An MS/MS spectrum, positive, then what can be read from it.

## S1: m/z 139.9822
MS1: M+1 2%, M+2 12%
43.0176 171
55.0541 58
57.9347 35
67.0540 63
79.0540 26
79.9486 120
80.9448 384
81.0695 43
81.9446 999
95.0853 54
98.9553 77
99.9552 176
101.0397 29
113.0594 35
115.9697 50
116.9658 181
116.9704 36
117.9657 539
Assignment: Likely inorganic or metal-containing ion. Observed at 43 s. Energy setting: 35.

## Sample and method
Organism: Homo sapiens
Mass spectrometer: Thermo Orbitrap Fusion Lumos Tribrid
Study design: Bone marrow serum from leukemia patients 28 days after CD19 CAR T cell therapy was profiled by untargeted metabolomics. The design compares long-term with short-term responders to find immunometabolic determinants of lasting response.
Method: reversed-phase positive
Material: bone marrow serum
Treatment: CD19 CAR T cell therapy
Time: day 28 after CAR T infusion
Clinical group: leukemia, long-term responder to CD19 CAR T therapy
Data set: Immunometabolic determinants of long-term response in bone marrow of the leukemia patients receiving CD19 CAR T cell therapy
